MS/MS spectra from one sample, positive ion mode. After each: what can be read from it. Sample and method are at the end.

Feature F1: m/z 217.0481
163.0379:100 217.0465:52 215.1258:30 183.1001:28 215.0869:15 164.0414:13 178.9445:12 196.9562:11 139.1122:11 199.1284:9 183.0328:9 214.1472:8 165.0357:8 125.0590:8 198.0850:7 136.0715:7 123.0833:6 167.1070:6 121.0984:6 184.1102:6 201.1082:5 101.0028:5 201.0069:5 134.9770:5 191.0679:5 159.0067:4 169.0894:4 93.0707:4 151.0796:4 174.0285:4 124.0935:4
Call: Tentative composition C10H10NaO4+. RT = 317 s

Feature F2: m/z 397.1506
165.0552:100[C9H9O3+] 197.0818:77[C10H13O4+] 183.0643:39 333.0961:30[C17H17O7+ loss of C2H8O2] 166.0572:13 127.0400:13[C6H7O3+] 291.0852:11[C15H15O6+] 289.1053:9 231.0649:9[C13H11O4+] 113.0598:8[C6H9O2+] 247.0961:8[C14H15O4+] 245.0819:7[C14H13O4+] 347.1155:7[C18H19O7+ loss of CH6O2] 141.0535:7 184.0678:6 221.0812:5[C12H13O4+] 198.0880:5 287.0909:5[C16H15O5+] 257.0135:5 169.0497:5[C8H9O4+] 275.0261:5 315.0807:4 205.0820:4
Call: Tentative composition C19H25O9+. Confidence 0.69. RT = 323 s

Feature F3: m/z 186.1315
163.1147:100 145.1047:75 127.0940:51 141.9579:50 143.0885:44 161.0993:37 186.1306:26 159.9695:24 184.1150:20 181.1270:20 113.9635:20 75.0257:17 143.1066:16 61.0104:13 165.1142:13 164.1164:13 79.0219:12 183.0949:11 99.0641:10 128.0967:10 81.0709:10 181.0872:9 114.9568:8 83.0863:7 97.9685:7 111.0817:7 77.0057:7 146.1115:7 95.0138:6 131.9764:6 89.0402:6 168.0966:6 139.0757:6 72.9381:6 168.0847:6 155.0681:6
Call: Fragments with one fitting formula: 83.0863 C6H11+, 81.0709 C6H9+. RT = 324 s

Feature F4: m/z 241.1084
181.0862:100[C10H13O3+ loss of C2H4O2] 221.0811:50 182.0895:13 222.0844:8
Call: Tentative composition C12H17O5+. Another ion of the same compound would help confirm this. Confidence 0.76. RT = 325 s

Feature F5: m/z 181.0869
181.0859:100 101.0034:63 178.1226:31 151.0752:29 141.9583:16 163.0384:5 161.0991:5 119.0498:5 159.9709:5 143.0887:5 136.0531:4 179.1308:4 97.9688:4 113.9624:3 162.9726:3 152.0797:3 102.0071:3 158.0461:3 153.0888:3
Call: Composition C10H13O3+; not identified further. Possibly formed in the source. RT = 325 s

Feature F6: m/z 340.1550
340.1544:100[precursor] 202.0863:10[C12H12NO2+] 137.0610:3[C8H9O2+] 203.0934:2[C12H13NO2+•] 337.1071:2 325.1267:2 215.1074:1[C14H15O2+] 161.0596:1[C10H9O2+] 321.1352:1 251.1045:1 123.0432:1 324.1245:1[C19H18NO4+ loss of CH4] 223.0618:1 219.0623:1 171.0640:1 261.1004:1 311.1290:1[C19H19O4+ loss of CH3N] 163.0719:1 162.0630:1 279.1011:1[C18H15O3+ loss of C2H7NO]
Call: Likely papaverine, COc1ccc(Cc2nccc3cc(OC)c(OC)cc23)cc1OC (C20H21NO4, [M+H]+). Confidence 0.82. RT = 329 s.
Chance of each structure for C20H21NO4 [M+H]+: papaverine, COc1ccc(Cc2nccc3cc(OC)c(OC)cc23)cc1OC, p=0.82; COc1ccc(Cc2cncc3cc(OC)c(OC)cc23)cc1OC, p=0.04; not listed, p=0.14

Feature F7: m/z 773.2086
387.1076:100[C20H19O8+] 327.0861:67[C18H15O6+] 369.0973:52[C20H17O7+] 388.1084:21 147.0439:14[C9H7O2+] 370.1004:11 328.0931:10 391.1445:7 694.0164:6 341.1003:5 387.1523:4
Call: Tentative composition C40H37O16+. Another ion of the same compound would help confirm this. Confidence 0.68. RT = 331 s

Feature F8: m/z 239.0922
221.0814:100[C12H13O4+ loss of H2O] 162.9741:16 206.0567:16[C11H10O4+•] 180.9845:11 222.0850:11 239.0918:9[precursor] 181.0855:5[C10H13O3+ loss of C2H2O2] 161.0596:4[C10H9O2+ loss of C2H6O3]
Call: C12H15O5+; most likely C12H14O5 as [M+H]+. No structure assigned. Confidence 0.80. RT = 332 s

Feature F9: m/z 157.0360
79.0216:100[C2H7OS+ loss of C2H6OS] 81.0179:6 106.9938:6 116.0045:4 125.0038:4
Call: Composition C4H13O2S2+; not identified further. This scan alone may not settle the call. Confidence 0.92. RT = 332 s

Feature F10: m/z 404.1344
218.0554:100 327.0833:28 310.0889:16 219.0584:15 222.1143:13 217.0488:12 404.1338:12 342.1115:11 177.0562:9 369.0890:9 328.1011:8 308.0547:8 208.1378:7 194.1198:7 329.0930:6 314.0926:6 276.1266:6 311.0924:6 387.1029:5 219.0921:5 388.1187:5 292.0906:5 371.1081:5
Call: Composition C20H22NO8+; not identified further. This scan alone may not settle the call. RT = 333 s

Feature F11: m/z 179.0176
101.0035:100[C2H6NaOS+ loss of C2H6OS] 177.0561:15 119.0490:14 141.9580:12 162.9749:9 102.9995:7 146.0091:6 163.0376:5 116.0049:5 140.9604:4 125.0118:4
Call: Composition C4H12NaO2S2+; not identified further. This scan alone may not settle the call. Confidence 0.91. RT = 339 s

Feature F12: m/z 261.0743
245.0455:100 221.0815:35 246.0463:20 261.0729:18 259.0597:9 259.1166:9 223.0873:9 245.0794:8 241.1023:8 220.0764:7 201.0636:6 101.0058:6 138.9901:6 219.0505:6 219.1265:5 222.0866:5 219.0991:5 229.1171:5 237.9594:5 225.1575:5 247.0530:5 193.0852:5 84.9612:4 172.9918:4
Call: Tentative composition C12H14NaO5+. This scan alone may not settle the call. Much of the strong signal is not assigned to this ion. RT = 343 s

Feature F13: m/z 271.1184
211.0966:100[C11H15O4+ loss of C2H4O2] 233.1536:39 271.1173:24[precursor] 235.1658:18 196.0721:14 212.0989:14 251.1633:9 135.1167:8[C10H15+] 121.1018:8[C9H13+] 192.0365:7 236.1723:7 191.0277:7 195.1043:6 123.0814:6[C8H11O+] 163.0354:6 173.1329:6 215.1459:5 151.0707:5 234.1563:5 97.0320:5 253.1327:5 97.1020:5[C7H13+] 252.1691:5 195.9435:4 173.0955:4[C12H13O+ loss of CH6O5] 175.1496:4 188.9632:4
Call: C13H19O6+; most likely C13H18O6 as [M+H]+. No structure assigned. This scan alone may not settle the call. Confidence 0.92. RT = 349 s.
Chance of each structure for C13H18O6 [M+H]+: COc1cc(CCC(=O)O)c(OC)c(OC)c1OC (in silico), p=0.13; not listed, p=0.87

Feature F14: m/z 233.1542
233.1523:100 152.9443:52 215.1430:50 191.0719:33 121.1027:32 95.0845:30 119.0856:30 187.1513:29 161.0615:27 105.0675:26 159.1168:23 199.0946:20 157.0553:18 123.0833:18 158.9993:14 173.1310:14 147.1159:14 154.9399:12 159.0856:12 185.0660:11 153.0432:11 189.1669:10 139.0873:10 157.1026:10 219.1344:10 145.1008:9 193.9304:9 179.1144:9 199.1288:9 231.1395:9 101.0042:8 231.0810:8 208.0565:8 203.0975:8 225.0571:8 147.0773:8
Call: Mass differences fit H2O to 215.1430. Fragments with one fitting formula: 159.1168 C12H15+, 157.1026 C12H13+, 145.1008 C11H13+, 119.0856 C9H11+. RT = 350 s

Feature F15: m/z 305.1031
305.1017:100[precursor] 203.0345:86[C11H7O4+] 204.0378:10
Call: Likely Oxypeucedanin, CC(C)(O)C(O)COc1c2ccoc2cc2oc(=O)ccc12 (C16H16O6, [M+H]+). Confidence 0.81. RT = 352 s.
Chance of each structure for C16H16O6 [M+H]+: Oxypeucedanin, CC(C)(O)C(O)COc1c2ccoc2cc2oc(=O)ccc12, p=0.81; not listed, p=0.19

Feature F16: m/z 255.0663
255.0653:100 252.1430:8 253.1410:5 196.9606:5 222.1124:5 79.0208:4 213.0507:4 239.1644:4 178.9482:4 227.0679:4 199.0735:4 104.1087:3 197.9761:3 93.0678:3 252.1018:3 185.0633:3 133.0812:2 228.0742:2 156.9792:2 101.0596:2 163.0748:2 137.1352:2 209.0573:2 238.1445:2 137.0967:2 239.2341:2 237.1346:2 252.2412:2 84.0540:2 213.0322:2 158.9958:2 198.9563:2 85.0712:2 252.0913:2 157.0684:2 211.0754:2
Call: Tentative composition C15H11O4+. RT = 357 s

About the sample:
Mass spectrometer: Maxis II HD Bruker q-TOF
Material: NIH natural products library plate 15
Method: filtering window 7 Da
Project: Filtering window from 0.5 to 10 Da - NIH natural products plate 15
